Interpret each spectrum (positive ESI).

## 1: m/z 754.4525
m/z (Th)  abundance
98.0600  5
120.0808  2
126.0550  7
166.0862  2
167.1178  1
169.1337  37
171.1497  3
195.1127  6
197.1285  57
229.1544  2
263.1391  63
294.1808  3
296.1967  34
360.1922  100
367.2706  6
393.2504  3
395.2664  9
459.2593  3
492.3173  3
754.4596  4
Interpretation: Ion C39H60N7O8+, likely [M+H]+ of C39H59N7O8; structure open. Class: Polypeptides. Confidence 0.88. Elutes at 186 s.
Fragment ions: 98.0600 C5H8NO+ | 126.0550 C6H8NO2+ | 169.1337 C9H17N2O+ | 195.1127 C10H15N2O2+ | 197.1285 C10H17N2O2+ | 263.1391 C14H19N2O3+ | 296.1967 C15H26N3O3+ | 395.2664 C20H35N4O4+
Possible structures for C39H59N7O8 [M+H]+ (probability): CC(C)C(N)C(=O)N1CCCC1C(=O)NC(C(=O)NC(C(=O)N1CCCC1C(=O)N1CCCC1C(=O)NC(Cc1ccccc1)C(=O)O)C(C)C)C(C)C (in silico): 0.12 | none of these: 0.88

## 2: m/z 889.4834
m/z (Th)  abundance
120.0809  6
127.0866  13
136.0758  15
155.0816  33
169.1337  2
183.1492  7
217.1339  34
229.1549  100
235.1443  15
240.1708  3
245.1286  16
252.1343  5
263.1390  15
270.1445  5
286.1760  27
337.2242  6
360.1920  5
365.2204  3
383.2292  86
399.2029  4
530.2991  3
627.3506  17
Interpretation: [M+H]+ of C46H64N8O10; a weak lead is CCC(C)C(NC(=O)C1CCCN1C(=O)CNC(=O)C1CCCN1C(=O)C(Cc1ccccc1)NC(=O)C1CCCN1C(=O)C(Cc1ccc(O)cc1)NC(=O)C(N)C(C)C)C(=O)O or something close to it. Class: Carboxylic acids and derivatives. Confidence 0.51. Elutes at 188 s.
Fragment ions: 120.0809 C8H10N+ | 127.0866 C6H11N2O+ | 136.0758 C8H10NO+ | 155.0816 C7H11N2O2+ | 183.1492 C10H19N2O+ | 217.1339 C13H17N2O+ | 229.1549 C11H21N2O3+ | 235.1443 C13H19N2O2+ | 245.1286 C14H17N2O2+ | 252.1343 C12H18N3O3+ | 263.1390 C14H19N2O3+ | 270.1445 C12H20N3O4+ | 286.1760 C13H24N3O4+ | 337.2242 C17H29N4O3+
Possible structures for C46H64N8O10 [M+H]+ (probability): CCC(C)C(NC(=O)C1CCCN1C(=O)CNC(=O)C1CCCN1C(=O)C(Cc1ccccc1)NC(=O)C1CCCN1C(=O)C(Cc1ccc(O)cc1)NC(=O)C(N)C(C)C)C(=O)O: 0.37 | CCC(C)C(NC(=O)C1CCCN1C(=O)CNC(=O)C1CCCN1C(=O)C(Cc1ccccc1)NC(=O)C1CCCN1C(=O)C(NC(=O)C(N)Cc1ccc(O)cc1)C(C)C)C(=O)O (in silico): 0.03 | none of these: 0.60

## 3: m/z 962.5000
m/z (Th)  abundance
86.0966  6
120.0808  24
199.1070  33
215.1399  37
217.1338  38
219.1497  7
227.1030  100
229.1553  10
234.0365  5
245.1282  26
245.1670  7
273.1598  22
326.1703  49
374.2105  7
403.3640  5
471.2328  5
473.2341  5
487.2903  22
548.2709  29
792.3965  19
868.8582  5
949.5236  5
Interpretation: Ion C48H68N9O12+, likely [M+H]+ of C48H67N9O12; structure open. Class: Carboxylic acids and derivatives. Confidence 0.86. Elutes at 194 s.
Fragment ions: 86.0966 C5H12N+ | 120.0808 C8H10N+ | 199.1070 C9H15N2O3+ | 215.1399 C10H19N2O3+ | 217.1338 C13H17N2O+ | 219.1497 C13H19N2O+ | 227.1030 C10H15N2O4+ | 229.1553 C11H21N2O3+ | 245.1282 C14H17N2O2+ | 273.1598 C16H21N2O2+ | 326.1703 C15H24N3O5+ | 403.3640 C21H47N4O3+
Possible structures for C48H67N9O12 [M+H]+ (probability): CC(NC(=O)C(N)C(C)C)C(=O)N1CCCC1C(=O)NC(Cc1ccccc1)C(=O)N1CCCC1C(=O)NC(CCC(=O)O)C(=O)NC(C(=O)NC(Cc1ccccc1)C(=O)NCC(=O)O)C(C)C (in silico): 0.11 | none of these: 0.89

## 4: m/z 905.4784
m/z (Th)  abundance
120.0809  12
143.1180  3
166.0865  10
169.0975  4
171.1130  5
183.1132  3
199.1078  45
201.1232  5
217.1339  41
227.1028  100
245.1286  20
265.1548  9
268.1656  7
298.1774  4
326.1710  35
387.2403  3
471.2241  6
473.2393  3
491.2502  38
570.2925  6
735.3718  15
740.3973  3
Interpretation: [M+H]+ of C46H64N8O11; a weak lead is CC(NC(=O)C(N)C(C)C)C(=O)N1CCCC1C(=O)NC(Cc1ccccc1)C(=O)N1CCCC1C(=O)NC(CCC(=O)O)C(=O)NC(C(=O)NC(Cc1ccccc1)C(=O)O)C(C)C or something close to it. Confidence 0.52. Elutes at 194 s.
Fragment ions: 120.0809 C8H10N+ | 166.0865 C9H12NO2+ | 171.1130 C8H15N2O2+ | 199.1078 C9H15N2O3+ | 201.1232 C9H17N2O3+ | 217.1339 C13H17N2O+ | 227.1028 C10H15N2O4+ | 245.1286 C14H17N2O2+ | 265.1548 C14H21N2O3+ | 268.1656 C13H22N3O3+ | 326.1710 C15H24N3O5+
Possible structures for C46H64N8O11 [M+H]+ (probability): CC(NC(=O)C(N)C(C)C)C(=O)N1CCCC1C(=O)NC(Cc1ccccc1)C(=O)N1CCCC1C(=O)NC(CCC(=O)O)C(=O)NC(C(=O)NC(Cc1ccccc1)C(=O)O)C(C)C: 0.24 | none of these: 0.76

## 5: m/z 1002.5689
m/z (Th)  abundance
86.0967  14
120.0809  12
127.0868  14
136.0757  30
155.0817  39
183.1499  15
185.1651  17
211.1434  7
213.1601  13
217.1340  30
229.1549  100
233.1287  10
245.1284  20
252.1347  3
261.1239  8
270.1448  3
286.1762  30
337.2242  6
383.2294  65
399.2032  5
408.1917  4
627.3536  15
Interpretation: Ion C52H76N9O11+, likely [M+H]+ of C52H75N9O11; structure open. Confidence 0.82. Elutes at 197 s.
Fragment ions: 86.0967 C5H12N+ | 120.0809 C8H10N+ | 127.0868 C6H11N2O+ | 136.0757 C8H10NO+ | 155.0817 C7H11N2O2+ | 183.1499 C10H19N2O+ | 185.1651 C10H21N2O+ | 211.1434 C11H19N2O2+ | 213.1601 C11H21N2O2+ | 217.1340 C13H17N2O+ | 229.1549 C11H21N2O3+ | 233.1287 C13H17N2O2+ | 245.1284 C14H17N2O2+ | 261.1239 C14H17N2O3+ | 286.1762 C13H24N3O4+ | 337.2242 C17H29N4O3+

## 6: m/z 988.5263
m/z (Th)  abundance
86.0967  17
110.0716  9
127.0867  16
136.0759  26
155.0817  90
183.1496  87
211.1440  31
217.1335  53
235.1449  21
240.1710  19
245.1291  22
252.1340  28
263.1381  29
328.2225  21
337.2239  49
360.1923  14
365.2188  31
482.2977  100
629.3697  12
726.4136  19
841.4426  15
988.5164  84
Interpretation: Fragments with one fitting formula: 155.0817 C7H11N2O2+, 136.0759 C8H10NO+, 127.0867 C6H11N2O+, 110.0716 C5H8N3+, 86.0967 C5H12N+. Commonly read as 136.0759 (tyrosine immonium), 86.0967 (leucine or isoleucine immonium), though other structures fit. Elutes at 198 s.

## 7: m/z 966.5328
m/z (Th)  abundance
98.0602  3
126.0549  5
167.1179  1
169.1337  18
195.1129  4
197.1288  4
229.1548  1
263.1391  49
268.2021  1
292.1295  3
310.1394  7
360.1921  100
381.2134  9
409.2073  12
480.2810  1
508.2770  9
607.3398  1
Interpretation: Ion C48H72N9O12+, likely [M+H]+ of C48H71N9O12; structure open. Confidence 0.74. Elutes at 198 s.
Fragment ions: 126.0549 C6H8NO2+ | 169.1337 C9H17N2O+ | 195.1129 C10H15N2O2+ | 197.1288 C10H17N2O2+ | 263.1391 C14H19N2O3+ | 310.1394 C14H20N3O5+

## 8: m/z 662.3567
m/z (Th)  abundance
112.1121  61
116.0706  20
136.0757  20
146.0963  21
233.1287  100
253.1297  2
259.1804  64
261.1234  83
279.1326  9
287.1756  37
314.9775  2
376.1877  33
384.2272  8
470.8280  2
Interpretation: Ion formula probably C36H48N5O7+. Confidence 0.66. Elutes at 216 s.
Fragment ions: 112.1121 C7H14N+ | 116.0706 C5H10NO2+ | 136.0757 C8H10NO+ | 146.0963 C10H12N+ | 233.1287 C13H17N2O2+ | 259.1804 C16H23N2O+ | 261.1234 C14H17N2O3+ | 287.1756 C17H23N2O2+ | 376.1877 C19H26N3O5+ | 384.2272 C22H30N3O3+

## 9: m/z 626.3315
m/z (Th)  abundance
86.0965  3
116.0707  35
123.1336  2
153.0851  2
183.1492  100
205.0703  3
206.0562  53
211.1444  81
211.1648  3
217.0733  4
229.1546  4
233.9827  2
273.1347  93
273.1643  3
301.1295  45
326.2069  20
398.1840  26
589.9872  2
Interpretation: Ion C31H44N7O7+, likely [M+H]+ of C31H43N7O7; structure open. Confidence 0.81. Elutes at 235 s.
Fragment ions: 116.0707 C5H10NO2+ | 183.1492 C10H19N2O+ | 206.0562 C9H8N3O3+ | 211.1444 C11H19N2O2+ | 273.1347 C14H17N4O2+ | 326.2069 C16H28N3O4+

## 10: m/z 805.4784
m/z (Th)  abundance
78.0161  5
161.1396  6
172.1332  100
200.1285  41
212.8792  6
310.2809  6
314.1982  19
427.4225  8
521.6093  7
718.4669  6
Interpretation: Ion formula probably C38H69N4O14+. Confidence 0.84. Elutes at 246 s.
Fragment ions: 161.1396 C6H17N4O+ | 172.1332 C9H18NO2+ | 200.1285 C10H18NO3+ | 314.1982 C19H26N2O2+•
Possible structures for C19H34N2O7 [2M+H]+ (probability): CC(C)CC(OC(=O)C(NC(=O)C(O)C(C)C)C(C)C)C(=O)NC(C)C(=O)O: 0.19 | none of these: 0.81

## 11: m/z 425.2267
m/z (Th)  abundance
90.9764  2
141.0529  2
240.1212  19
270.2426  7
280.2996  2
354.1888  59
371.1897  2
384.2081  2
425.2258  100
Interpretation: Ion C19H34N2NaO7+, likely [M+Na]+ of C19H34N2O7; structure open. Class: Peptidomimetics. Confidence 0.76. Elutes at 248 s.
Fragment ions: 240.1212 C10H19NNaO4+ | 270.2426 C16H32NO2+ | 354.1888 C16H29NNaO6+ (loss of C3H5NO) | 425.2258 C19H34N2NaO7+ precursor
Possible structures for C19H34N2O7 [M+Na]+ (probability): CC(C)CC(OC(=O)C(NC(=O)C(O)C(C)C)C(C)C)C(=O)NC(C)C(=O)O: 0.35 | none of these: 0.65

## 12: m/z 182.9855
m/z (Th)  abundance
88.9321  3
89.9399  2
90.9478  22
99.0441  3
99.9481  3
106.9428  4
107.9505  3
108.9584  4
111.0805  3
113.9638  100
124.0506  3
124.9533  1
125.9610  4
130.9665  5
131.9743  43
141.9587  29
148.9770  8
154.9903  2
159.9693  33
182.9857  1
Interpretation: Reads as inorganic or metal-containing ion. Confidence 0.80. Elutes at 256 s.

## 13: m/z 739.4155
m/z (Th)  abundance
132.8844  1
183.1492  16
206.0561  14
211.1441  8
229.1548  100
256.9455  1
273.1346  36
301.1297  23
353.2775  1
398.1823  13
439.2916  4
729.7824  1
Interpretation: Ion C37H55N8O8+, likely [M+H]+ of C37H54N8O8; structure open. Confidence 0.80. Elutes at 261 s.
Fragment ions: 183.1492 C10H19N2O+ | 206.0561 C9H8N3O3+ | 211.1441 C11H19N2O2+ | 229.1548 C11H21N2O3+

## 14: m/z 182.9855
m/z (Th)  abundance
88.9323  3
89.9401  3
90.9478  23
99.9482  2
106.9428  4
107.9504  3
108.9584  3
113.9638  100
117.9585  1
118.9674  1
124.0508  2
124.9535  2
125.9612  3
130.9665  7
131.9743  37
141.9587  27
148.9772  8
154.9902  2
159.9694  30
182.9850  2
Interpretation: Reads as inorganic or metal-containing ion. Confidence 0.80. Elutes at 261 s.

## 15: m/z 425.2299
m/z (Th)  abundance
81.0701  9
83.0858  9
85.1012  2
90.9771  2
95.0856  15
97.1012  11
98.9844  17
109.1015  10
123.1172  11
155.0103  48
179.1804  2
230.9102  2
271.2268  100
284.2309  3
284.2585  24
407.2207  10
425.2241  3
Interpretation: Ion formula probably C19H38O8P+. Class: Glycerophospholipids. Confidence 0.87. Elutes at 263 s.
Fragment ions: 81.0701 C6H9+ | 83.0858 C6H11+ | 95.0856 C7H11+ | 97.1012 C7H13+ | 98.9844 H4O4P+ | 109.1015 C8H13+ | 123.1172 C9H15+ | 155.0103 C3H8O5P+ | 271.2268 C16H31O3+ | 407.2207 C19H36O7P+ (loss of H2O)

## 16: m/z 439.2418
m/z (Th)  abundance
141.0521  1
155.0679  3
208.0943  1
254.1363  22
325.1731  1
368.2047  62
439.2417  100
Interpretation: Ion C20H36N2NaO7+, likely [M+Na]+ of C20H36N2O7; structure open. Confidence 0.87. Elutes at 263 s.
Fragment ions: 155.0679 C6H12NaO3+ | 254.1363 C11H21NNaO4+ | 368.2047 C17H31NNaO6+ (loss of C3H5NO) | 439.2417 C20H36N2NaO7+ precursor

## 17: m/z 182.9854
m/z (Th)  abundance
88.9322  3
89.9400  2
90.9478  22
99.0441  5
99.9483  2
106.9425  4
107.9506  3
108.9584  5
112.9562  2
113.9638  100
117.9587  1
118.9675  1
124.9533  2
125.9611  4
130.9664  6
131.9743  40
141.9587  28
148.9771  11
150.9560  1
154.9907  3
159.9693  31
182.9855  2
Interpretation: Reads as inorganic or metal-containing ion. Confidence 0.80. Elutes at 267 s.

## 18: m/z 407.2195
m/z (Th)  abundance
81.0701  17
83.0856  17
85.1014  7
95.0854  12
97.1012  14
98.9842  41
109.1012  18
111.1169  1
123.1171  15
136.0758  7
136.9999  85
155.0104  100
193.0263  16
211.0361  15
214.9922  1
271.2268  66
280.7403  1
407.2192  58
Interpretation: Tentatively the lipid LPG 13:0 (C19H39O9P, [M+H-2H2O]+). Confidence 0.58. Elutes at 270 s.
Fragment ions: 81.0701 C6H9+ | 83.0856 C6H11+ | 85.1014 C6H13+ | 95.0854 C7H11+ | 97.1012 C7H13+ | 98.9842 H4O4P+ | 109.1012 C8H13+ | 123.1171 C9H15+ | 136.9999 C3H6O4P+ | 155.0104 C3H8O5P+ | 193.0263 C6H10O5P+ | 211.0361 C6H12O6P+ | 271.2268 C16H31O3+ | 407.2192 C19H36O7P+ precursor

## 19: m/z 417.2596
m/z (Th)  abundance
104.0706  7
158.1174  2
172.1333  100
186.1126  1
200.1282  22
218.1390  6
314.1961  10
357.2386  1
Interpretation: Ion formula probably C20H37N2O7+. Confidence 0.82. Elutes at 273 s.
Fragment ions: 104.0706 C4H10NO2+ | 172.1333 C9H18NO2+ | 200.1282 C10H18NO3+ | 218.1390 C10H20NO4+ | 314.1961 C16H28NO5+

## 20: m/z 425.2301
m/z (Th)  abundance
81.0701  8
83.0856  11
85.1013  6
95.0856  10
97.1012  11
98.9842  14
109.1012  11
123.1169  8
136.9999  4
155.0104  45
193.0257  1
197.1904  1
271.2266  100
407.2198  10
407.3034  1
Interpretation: Ion formula probably C19H38O8P+. Class: Glycerophospholipids. Confidence 0.87. Elutes at 274 s.
Fragment ions: 81.0701 C6H9+ | 83.0856 C6H11+ | 85.1013 C6H13+ | 95.0856 C7H11+ | 97.1012 C7H13+ | 98.9842 H4O4P+ | 109.1012 C8H13+ | 123.1169 C9H15+ | 155.0104 C3H8O5P+ | 271.2266 C16H31O3+ | 407.2198 C19H36O7P+ (loss of H2O)

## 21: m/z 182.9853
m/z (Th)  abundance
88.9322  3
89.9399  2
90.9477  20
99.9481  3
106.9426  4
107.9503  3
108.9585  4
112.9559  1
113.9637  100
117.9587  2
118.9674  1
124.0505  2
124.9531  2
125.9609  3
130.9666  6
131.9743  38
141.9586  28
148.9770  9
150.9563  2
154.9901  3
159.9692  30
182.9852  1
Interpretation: Reads as inorganic or metal-containing ion. Confidence 0.80. Elutes at 274 s.

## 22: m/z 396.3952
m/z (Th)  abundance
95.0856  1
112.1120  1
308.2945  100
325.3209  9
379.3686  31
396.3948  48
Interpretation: Ion C24H50N3O+, likely [M+H]+ of C24H49N3O; structure open. Confidence 1.00. Elutes at 279 s.
Fragment ions: 308.2945 C20H38NO+ (loss of C4H12N2) | 325.3209 C20H41N2O+ (loss of C4H9N) | 379.3686 C24H47N2O+ (loss of NH3) | 396.3948 C24H50N3O+ precursor

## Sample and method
Organism: Bacillus cereus
Mass spectrometer: Q Exactive
Preparation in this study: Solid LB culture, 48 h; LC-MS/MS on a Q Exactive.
Study design: Bacillus cereus AH187 wild type and mutant strains were grown on solid LB medium for 48 h. The design compares mutants with the wild type by untargeted mass spectrometry.
Genotype: wild type
Strain: AH187
Medium: LB agar
Time: 48 h
Study: Baccereus
